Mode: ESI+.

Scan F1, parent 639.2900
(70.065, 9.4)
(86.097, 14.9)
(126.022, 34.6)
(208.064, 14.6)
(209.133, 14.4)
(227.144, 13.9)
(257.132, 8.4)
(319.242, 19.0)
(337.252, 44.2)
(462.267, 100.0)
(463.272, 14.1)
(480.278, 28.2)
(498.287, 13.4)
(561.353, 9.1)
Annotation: Low-mass fragments fit 86.097 C5H12N+, 70.065 C4H8N+. No confident formula. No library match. It comes off at 3.1 min.

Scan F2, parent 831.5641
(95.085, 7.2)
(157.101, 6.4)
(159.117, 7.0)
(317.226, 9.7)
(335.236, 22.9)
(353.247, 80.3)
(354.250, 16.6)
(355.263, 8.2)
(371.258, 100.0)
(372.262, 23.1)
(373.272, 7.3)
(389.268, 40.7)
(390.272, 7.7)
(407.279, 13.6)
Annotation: Low-mass fragments fit 159.117 C12H15+, 157.101 C12H13+, 95.085 C7H11+. No confident formula. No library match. It comes off at 3.7 min.

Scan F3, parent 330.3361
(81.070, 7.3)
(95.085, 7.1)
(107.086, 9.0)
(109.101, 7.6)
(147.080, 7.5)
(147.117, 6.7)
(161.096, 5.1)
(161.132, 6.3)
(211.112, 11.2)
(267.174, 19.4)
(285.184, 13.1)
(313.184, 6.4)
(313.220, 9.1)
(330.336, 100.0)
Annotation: Low-mass fragments fit 109.101 C8H13+, 107.086 C8H11+, 95.085 C7H11+, 81.070 C6H9+. No confident formula. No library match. It comes off at 3.3 min.

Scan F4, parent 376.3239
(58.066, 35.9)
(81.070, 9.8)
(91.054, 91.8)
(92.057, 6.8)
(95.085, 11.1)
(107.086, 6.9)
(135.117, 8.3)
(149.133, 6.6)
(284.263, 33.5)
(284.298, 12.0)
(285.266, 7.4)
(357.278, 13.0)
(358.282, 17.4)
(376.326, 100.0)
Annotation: Low-mass fragments fit 149.133 C11H17+, 135.117 C10H15+, 107.086 C8H11+, 95.085 C7H11+, 91.054 C7H7+, 81.070 C6H9+, 58.066 C3H8N+. Often a marker: 91.054 (benzyl or tropylium); isomers are possible. No confident formula. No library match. It comes off at 4.9 min.

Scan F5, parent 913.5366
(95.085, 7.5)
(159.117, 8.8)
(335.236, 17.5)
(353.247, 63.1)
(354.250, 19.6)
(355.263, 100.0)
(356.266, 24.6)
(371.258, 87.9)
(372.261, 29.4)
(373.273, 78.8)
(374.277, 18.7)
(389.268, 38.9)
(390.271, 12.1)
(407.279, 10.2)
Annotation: Low-mass fragments fit 159.117 C12H15+, 95.085 C7H11+. No confident formula. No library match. It comes off at 3.7 min.

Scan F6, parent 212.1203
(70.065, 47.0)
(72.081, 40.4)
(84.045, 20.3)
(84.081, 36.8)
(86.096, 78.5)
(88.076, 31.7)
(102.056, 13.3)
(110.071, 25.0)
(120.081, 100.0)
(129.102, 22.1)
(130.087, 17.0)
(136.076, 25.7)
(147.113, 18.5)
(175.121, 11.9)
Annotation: Low-mass fragments fit 120.081 C8H10N+, 86.096 C5H12N+, 84.081 C5H10N+, 72.081 C4H10N+, 70.065 C4H8N+. Often a marker: 120.081 (phenylalanine immonium), 86.096 (leucine or isoleucine immonium), 84.081 (lysine or pipecolate immonium); isomers are possible. No confident formula. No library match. It comes off at 1.1 min.

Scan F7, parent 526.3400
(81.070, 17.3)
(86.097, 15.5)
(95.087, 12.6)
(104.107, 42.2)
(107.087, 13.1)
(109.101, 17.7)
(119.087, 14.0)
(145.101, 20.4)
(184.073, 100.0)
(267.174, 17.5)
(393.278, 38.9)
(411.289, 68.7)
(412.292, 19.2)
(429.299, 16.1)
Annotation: Low-mass fragments fit 145.101 C11H13+, 109.101 C8H13+, 104.107 C5H14NO+, 95.087 C7H11+, 86.097 C5H12N+, 81.070 C6H9+. Often a marker: 104.107 (choline); isomers are possible. No confident formula. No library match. It comes off at 4.2 min.

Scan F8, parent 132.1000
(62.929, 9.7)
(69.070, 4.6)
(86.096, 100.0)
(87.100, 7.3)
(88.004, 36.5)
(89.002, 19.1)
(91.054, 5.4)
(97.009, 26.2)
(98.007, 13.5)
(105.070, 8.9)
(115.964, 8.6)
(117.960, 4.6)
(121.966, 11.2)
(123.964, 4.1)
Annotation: Low-mass fragments fit 86.096 C5H12N+. Often a marker: 86.096 (leucine or isoleucine immonium); isomers are possible. No confident formula. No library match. It comes off at 5.3 min.

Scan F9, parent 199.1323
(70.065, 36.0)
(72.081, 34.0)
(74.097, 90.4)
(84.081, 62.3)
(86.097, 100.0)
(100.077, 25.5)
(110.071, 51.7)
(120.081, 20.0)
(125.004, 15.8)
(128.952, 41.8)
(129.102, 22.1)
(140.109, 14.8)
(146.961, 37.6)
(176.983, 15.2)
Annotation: Low-mass fragments fit 120.081 C8H10N+, 74.097 C4H12N+. Often a marker: 120.081 (phenylalanine immonium); isomers are possible. No confident formula. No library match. It comes off at 1.8 min.

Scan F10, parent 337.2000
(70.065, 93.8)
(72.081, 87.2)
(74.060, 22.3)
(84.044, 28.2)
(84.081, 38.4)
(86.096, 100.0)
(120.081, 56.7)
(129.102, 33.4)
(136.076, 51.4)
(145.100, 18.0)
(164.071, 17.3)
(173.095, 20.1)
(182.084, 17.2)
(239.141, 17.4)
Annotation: Low-mass fragments fit 120.081 C8H10N+, 86.096 C5H12N+, 84.081 C5H10N+, 84.044 C4H6NO+, 74.060 C3H8NO+, 72.081 C4H10N+, 70.065 C4H8N+. Often a marker: 120.081 (phenylalanine immonium), 86.096 (leucine or isoleucine immonium), 84.081 (lysine or pipecolate immonium); isomers are possible. No confident formula. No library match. It comes off at 1.7 min.

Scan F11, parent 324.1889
(70.065, 83.2) C4H8N+
(72.081, 37.6) C4H10N+
(84.081, 40.5) C5H10N+
(86.096, 100.0) C5H12N+
(110.071, 21.2) C5H8N3+
(120.081, 34.4) C8H10N+
(129.102, 27.5) C6H13N2O+
(136.076, 20.4) C8H10NO+
(211.106, 34.3) C8H16N2NaO3+
(225.121, 26.5) C9H18N2NaO3+
(269.190, 18.5)
(278.149, 18.7)
(280.165, 18.8)
(324.189, 94.2) precursor
Annotation: Likely formula C14H27N3O4 ([M+Na]+, ion C14H27N3NaO4+). Estimated probability 0.77. It comes off at 1.9 min.

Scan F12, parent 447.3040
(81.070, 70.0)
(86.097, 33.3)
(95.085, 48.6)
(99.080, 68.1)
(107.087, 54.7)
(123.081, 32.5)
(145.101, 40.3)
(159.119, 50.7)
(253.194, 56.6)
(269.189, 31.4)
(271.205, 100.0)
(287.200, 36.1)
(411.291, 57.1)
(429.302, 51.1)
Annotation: Low-mass fragments fit 145.101 C11H13+, 95.085 C7H11+, 86.097 C5H12N+, 81.070 C6H9+. Often a marker: 86.097 (leucine or isoleucine immonium); isomers are possible. No confident formula. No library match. It comes off at 3.3 min.

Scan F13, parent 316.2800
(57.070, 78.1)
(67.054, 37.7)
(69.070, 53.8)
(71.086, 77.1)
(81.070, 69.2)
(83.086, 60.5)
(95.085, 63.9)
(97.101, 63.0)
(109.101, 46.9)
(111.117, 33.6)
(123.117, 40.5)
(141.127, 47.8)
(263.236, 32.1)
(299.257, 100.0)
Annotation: Low-mass fragments fit 111.117 C8H15+, 109.101 C8H13+, 97.101 C7H13+, 95.085 C7H11+, 83.086 C6H11+, 81.070 C6H9+, 71.086 C5H11+, 69.070 C5H9+, 67.054 C5H7+, 57.070 C4H9+. No confident formula. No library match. It comes off at 5.5 min.

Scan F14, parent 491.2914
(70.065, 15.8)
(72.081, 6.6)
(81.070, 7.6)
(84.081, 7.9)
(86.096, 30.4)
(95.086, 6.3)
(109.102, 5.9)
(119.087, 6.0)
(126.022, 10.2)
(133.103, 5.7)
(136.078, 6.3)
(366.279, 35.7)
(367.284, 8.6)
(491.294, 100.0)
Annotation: Low-mass fragments fit 95.086 C7H11+, 86.096 C5H12N+, 84.081 C5H10N+, 81.070 C6H9+, 72.081 C4H10N+, 70.065 C4H8N+. Often a marker: 84.081 (lysine or pipecolate immonium), 70.065 (proline immonium); isomers are possible. No confident formula. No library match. It comes off at 3.3 min.

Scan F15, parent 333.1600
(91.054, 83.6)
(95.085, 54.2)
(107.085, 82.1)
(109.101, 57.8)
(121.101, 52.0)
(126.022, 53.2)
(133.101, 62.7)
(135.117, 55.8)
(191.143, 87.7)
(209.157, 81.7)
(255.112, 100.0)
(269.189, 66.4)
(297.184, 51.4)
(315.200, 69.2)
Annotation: Mass differences fit HCl to 297.184, C6H6 to 255.112. Low-mass fragments fit 135.117 C10H15+, 133.101 C10H13+, 121.101 C9H13+, 109.101 C8H13+, 107.085 C8H11+, 95.085 C7H11+, 91.054 C7H7+. Often a marker: 91.054 (benzyl or tropylium); isomers are possible. Formula candidates: C21H21N2O2+ (score 0.27, explains 70%). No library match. It comes off at 3.0 min.

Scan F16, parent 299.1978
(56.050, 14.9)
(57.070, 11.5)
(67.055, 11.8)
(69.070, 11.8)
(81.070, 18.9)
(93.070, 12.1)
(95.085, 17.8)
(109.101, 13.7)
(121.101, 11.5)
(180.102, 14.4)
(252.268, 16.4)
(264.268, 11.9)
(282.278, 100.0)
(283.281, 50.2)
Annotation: Ion formula C18H28NaO2+; adduct and structure open. This ion alone may not settle the call. Some main peaks are unassigned, so the spectrum may be mixed. It comes off at 5.0 min.

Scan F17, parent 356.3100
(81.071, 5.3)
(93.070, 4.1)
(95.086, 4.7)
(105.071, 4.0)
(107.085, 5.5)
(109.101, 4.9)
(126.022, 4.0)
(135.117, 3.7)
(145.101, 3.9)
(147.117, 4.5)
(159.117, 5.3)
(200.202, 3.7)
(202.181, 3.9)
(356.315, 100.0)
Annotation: Low-mass fragments fit 147.117 C11H15+, 145.101 C11H13+, 135.117 C10H15+, 109.101 C8H13+, 107.085 C8H11+, 95.086 C7H11+, 93.070 C7H9+, 81.071 C6H9+. No confident formula. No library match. It comes off at 3.5 min.

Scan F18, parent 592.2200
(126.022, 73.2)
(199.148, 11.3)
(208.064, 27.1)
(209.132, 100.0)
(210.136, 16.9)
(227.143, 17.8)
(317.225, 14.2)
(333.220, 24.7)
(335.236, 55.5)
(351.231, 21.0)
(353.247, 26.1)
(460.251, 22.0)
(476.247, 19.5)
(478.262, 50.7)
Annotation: No confident formula. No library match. It comes off at 2.9 min.

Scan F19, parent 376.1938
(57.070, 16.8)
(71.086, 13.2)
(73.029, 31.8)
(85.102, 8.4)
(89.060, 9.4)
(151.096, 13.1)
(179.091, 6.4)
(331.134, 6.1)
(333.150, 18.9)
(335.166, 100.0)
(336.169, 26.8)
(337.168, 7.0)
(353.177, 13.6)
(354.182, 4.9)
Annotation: Low-mass fragments fit 89.060 C4H9O2+, 85.102 C6H13+, 73.029 C3H5O2+, 71.086 C5H11+, 57.070 C4H9+. No confident formula. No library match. It comes off at 5.7 min.

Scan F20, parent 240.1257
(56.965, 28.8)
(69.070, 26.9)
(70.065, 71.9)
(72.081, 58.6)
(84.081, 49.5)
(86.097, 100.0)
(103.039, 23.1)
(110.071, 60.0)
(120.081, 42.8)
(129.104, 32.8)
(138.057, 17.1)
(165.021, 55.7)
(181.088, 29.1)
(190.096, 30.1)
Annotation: Low-mass fragments fit 120.081 C8H10N+, 86.097 C5H12N+, 84.081 C5H10N+, 72.081 C4H10N+, 70.065 C4H8N+, 69.070 C5H9+. Often a marker: 120.081 (phenylalanine immonium), 86.097 (leucine or isoleucine immonium), 84.081 (lysine or pipecolate immonium); isomers are possible. Formula candidates: C12H19ClN3+ (score 0.13, explains 49%). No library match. It comes off at 1.9 min.

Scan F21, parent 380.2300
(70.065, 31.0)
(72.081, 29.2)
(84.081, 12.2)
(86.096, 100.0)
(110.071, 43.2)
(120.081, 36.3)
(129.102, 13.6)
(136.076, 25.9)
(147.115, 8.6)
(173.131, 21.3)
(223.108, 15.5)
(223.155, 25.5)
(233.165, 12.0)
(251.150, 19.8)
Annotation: Low-mass fragments fit 120.081 C8H10N+, 86.096 C5H12N+, 84.081 C5H10N+, 72.081 C4H10N+, 70.065 C4H8N+. Often a marker: 120.081 (phenylalanine immonium), 86.096 (leucine or isoleucine immonium), 70.065 (proline immonium); isomers are possible. No confident formula. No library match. It comes off at 2.1 min.

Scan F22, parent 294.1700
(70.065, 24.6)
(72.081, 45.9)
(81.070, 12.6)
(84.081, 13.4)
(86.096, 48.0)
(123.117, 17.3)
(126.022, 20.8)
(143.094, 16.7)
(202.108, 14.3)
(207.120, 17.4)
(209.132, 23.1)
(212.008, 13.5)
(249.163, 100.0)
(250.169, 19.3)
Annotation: Low-mass fragments fit 123.117 C9H15+, 86.096 C5H12N+, 84.081 C5H10N+, 81.070 C6H9+, 72.081 C4H10N+, 70.065 C4H8N+. Often a marker: 86.096 (leucine or isoleucine immonium), 70.065 (proline immonium); isomers are possible. No confident formula. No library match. It comes off at 2.4 min.

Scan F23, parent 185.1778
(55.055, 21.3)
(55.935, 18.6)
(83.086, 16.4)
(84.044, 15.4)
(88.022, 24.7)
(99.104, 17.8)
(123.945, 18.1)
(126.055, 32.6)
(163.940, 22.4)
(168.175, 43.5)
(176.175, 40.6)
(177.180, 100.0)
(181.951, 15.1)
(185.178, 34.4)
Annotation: Low-mass fragments fit 168.175 C11H22N+. No confident formula. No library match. It comes off at 2.6 min.

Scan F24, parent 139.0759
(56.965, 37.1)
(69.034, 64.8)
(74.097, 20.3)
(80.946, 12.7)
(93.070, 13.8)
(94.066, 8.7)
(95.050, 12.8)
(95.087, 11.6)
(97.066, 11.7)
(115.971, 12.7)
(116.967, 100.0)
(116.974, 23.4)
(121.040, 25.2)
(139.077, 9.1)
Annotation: Tentative composition C8H11O2+. Some main peaks are unassigned, so the spectrum may be mixed. It comes off at 2.3 min.

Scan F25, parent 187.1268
(55.935, 6.7)
(79.022, 5.2)
(83.086, 22.7) C6H11+
(84.045, 11.4)
(88.021, 100.0) C3H6NS+
(90.948, 5.4)
(93.037, 11.7)
(126.056, 17.5)
(145.103, 5.8)
(146.963, 6.3)
(163.117, 12.7)
(163.942, 16.5)
(181.953, 6.9)
(187.129, 40.8)
Annotation: Tentative composition C9H19N2S+. The call may need more than this one scan. Estimated probability 0.80. It comes off at 3.7 min.
Ranked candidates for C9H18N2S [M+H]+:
- 3-cyclohexyl-1,1-dimethylthiourea, CN(C)C(=S)NC1CCCCC1 (0.41)
- other (0.59)

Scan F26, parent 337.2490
(81.070, 26.1) C6H9+
(95.085, 24.2) C7H11+
(109.101, 21.3) C8H13+
(145.102, 19.7) C11H13+
(159.117, 22.8) C12H15+
(171.119, 20.3)
(209.133, 83.7) C16H17+
(210.136, 20.0)
(227.143, 55.4) C16H19O+
(257.161, 19.3)
(319.242, 67.3) C24H31+
(320.246, 19.4)
(321.221, 19.6) C23H29O+
(337.252, 100.0) precursor
Annotation: Tentative composition C24H33O+. Estimated probability 0.79. It comes off at 3.7 min.

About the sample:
Organism or sample type: Mus musculus
Mass spectrometer: Q Exactive
Genotype: Ldlr knockout
Method: RPLC positive mode Q Exactive
Medium: high-fat diet
Health: healthy
Treatment: air (control)
Time: age 12.5 weeks
Material: feces
Data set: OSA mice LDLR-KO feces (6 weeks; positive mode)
